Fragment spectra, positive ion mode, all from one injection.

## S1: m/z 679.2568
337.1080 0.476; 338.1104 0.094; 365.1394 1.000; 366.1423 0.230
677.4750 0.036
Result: Formula candidates: C33H43O15+ 0.34. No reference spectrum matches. Elutes at 9.2 min.

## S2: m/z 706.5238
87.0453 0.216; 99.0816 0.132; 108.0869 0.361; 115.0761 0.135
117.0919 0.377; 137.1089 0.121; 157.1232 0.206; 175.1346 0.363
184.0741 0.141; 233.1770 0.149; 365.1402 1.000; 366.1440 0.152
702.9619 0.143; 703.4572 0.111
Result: Small ions: 137.1089 C8H13N2+, 87.0453 C4H7O2+. No confident formula. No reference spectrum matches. Elutes at 9.2 min.

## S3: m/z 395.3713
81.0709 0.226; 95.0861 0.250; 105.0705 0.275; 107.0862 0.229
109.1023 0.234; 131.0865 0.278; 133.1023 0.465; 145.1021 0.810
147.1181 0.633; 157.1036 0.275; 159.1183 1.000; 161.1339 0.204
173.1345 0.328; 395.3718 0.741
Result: Ion C29H47+, likely [M+H-2H2O]+ of C29H50O2; structure open. Elutes at 9.2 min.
Fragment ions: 81.0709 = C6H9+; 95.0861 = C7H11+; 105.0705 = C8H9+; 107.0862 = C8H11+; 109.1023 = C8H13+; 131.0865 = C10H11+; 133.1023 = C10H13+; 145.1021 = C11H13+; 147.1181 = C11H15+; 159.1183 = C12H15+; 161.1339 = C12H17+; 173.1345 = C13H17+; 395.3718 = precursor

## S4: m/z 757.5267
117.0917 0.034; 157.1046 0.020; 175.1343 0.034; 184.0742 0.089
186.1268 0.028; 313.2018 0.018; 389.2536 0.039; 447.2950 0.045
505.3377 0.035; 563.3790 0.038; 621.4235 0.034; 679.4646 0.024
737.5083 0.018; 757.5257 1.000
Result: Best ion formula, uncertain: C42H75N2NaO6P+. This ion alone may not settle the call. Elutes at 9.4 min.
Fragment ions: 117.0917 = C6H13O2+; 757.5257 = precursor

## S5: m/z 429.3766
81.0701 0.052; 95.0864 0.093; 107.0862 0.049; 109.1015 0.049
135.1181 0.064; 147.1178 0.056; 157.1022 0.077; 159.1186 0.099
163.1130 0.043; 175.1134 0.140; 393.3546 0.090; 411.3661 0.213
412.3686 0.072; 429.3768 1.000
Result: Ion C29H49O2+, likely [M+H]+ of C29H48O2; structure open. Elutes at 9.4 min.
Fragment ions: 81.0701 = C6H9+; 95.0864 = C7H11+; 107.0862 = C8H11+; 109.1015 = C8H13+; 135.1181 = C10H15+; 147.1178 = C11H15+; 157.1022 = C12H13+; 159.1186 = C12H15+; 163.1130 = C11H15O+; 175.1134 = C12H15O+; 393.3546 = C29H45+ (2 H2O lost); 411.3661 = C29H47O+ (H2O lost); 429.3768 = precursor
Chance of each structure for C29H48O2 [M+H]+: CCC(CCC(C)C1CCC2C3C(=O)C=C4CC(O)CCC4(C)C3CCC12C)C(C)C, p=0.30; CCC(CCC(C)C1CCC2C3C(C=O)=C4CC(O)CCC4(C)C3CCC12C)C(C)C, p=0.08; Stigmastane-3,6-dione, CCC(CCC(C)C1CCC2C3CC(=O)C4CC(=O)CCC4(C)C3CCC12C)C(C)C, p=0.05; CCC(CCC(C)C1CCC2C3C(=O)C(=O)C4CCCCC4(C)C3CCC12C)C(C)C, p=0.03; something else, p=0.54

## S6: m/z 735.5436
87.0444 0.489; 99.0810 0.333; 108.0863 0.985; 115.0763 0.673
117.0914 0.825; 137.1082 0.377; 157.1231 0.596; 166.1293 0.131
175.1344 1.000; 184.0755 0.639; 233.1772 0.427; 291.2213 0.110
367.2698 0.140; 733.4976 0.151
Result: Best ion formula, uncertain: C42H76N2O6P+. A better scan would help confirm this. Elutes at 9.5 min.
Fragment ions: 87.0444 = C4H7O2+; 99.0810 = C6H11O+; 115.0763 = C6H11O2+; 117.0914 = C6H13O2+; 157.1231 = C9H17O2+; 367.2698 = C17H40N2O4P+

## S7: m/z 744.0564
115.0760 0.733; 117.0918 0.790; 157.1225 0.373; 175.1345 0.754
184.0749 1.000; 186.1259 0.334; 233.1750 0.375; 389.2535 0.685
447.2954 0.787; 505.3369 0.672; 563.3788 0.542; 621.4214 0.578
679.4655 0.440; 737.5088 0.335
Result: No confident formula. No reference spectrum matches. Elutes at 9.5 min.

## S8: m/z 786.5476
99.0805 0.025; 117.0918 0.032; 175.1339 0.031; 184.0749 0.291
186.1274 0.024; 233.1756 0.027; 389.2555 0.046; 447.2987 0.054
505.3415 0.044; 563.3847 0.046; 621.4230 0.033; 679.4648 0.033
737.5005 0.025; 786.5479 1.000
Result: Best ion formula, uncertain: C44H78NNaO7P+. This ion alone may not settle the call. Elutes at 9.6 min.
Fragment ions: 99.0805 = C6H11O+; 117.0918 = C6H13O2+; 175.1339 = C9H19O3+; 233.1756 = C12H25O4+; 786.5479 = precursor

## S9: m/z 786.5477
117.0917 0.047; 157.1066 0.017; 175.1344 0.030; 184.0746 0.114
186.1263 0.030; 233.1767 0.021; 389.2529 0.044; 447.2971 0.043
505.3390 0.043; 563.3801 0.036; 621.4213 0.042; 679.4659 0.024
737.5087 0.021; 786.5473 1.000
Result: Best ion formula, uncertain: C44H78NNaO7P+. This ion alone may not settle the call. Elutes at 9.6 min.
Fragment ions: 117.0917 = C6H13O2+; 175.1344 = C9H19O3+; 233.1767 = C12H25O4+; 786.5473 = precursor

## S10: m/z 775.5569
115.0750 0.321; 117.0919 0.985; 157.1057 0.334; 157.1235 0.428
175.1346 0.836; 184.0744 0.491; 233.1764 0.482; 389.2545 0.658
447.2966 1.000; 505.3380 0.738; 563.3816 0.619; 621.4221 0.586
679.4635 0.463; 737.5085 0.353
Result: No confident formula. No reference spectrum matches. Elutes at 9.6 min.

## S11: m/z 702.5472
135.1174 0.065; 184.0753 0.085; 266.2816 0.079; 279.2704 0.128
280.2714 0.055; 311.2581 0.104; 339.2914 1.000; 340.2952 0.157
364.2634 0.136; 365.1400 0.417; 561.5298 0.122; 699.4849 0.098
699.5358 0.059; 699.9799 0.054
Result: Composition C39H77NO7P+; not identified further. A better scan would help confirm this. Elutes at 9.7 min.
Fragment ions: 135.1174 = C10H15+; 266.2816 = C18H36N+; 279.2704 = C19H35O+; 311.2581 = C19H35O3+; 339.2914 = C21H39O3+; 561.5298 = C37H69O3+ (C2H8NO4P lost)

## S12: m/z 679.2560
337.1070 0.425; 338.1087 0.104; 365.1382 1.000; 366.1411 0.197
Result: Formula candidates: C40H39O10+ 0.19. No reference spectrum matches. Elutes at 9.7 min.

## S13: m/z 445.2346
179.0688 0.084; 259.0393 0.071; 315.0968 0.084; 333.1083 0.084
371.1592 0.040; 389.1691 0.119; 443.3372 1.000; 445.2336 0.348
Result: Best ion formula, uncertain: C20H39NaO7P+. Much of the strong signal is not assigned to this ion. Elutes at 9.7 min.

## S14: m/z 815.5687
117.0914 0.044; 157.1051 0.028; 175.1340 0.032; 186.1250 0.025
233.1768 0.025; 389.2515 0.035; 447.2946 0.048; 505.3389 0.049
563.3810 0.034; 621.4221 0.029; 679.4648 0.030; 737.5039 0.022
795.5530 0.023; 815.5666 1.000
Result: No confident formula. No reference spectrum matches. Elutes at 9.8 min.

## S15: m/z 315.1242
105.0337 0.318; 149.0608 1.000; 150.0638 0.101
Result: [M+H]+ of C18H18O5; probably Diethylene glycol dibenzoate, O=C(OCCOCCOC(=O)c1ccccc1)c1ccccc1 or a near isomer. Elutes at 10.0 min.
Fragment ions: 105.0337 = C7H5O+; 149.0608 = C9H9O2+ (C9H10O3 lost)
Chance of each structure for C18H18O5 [M+H]+: Diethylene glycol dibenzoate, O=C(OCCOCCOC(=O)c1ccccc1)c1ccccc1, p=0.45; something else, p=0.55

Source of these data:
Organism or sample type: Homo sapiens
Mass spectrometer: maXis
Preparation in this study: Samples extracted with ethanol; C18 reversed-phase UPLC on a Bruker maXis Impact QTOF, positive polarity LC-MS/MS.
Study design: Untargeted metabolomics of late preterm infants sampled at three body sites: skin, oral cavity and stool. The design compares the metabolite profiles of the body sites, with solvent and swab blanks and standard mixes as controls.
Clinical group: healthy late preterm infant
Material: oral cavity swab
Method: C18 RP-UPLC maXis Impact positive mode
MassIVE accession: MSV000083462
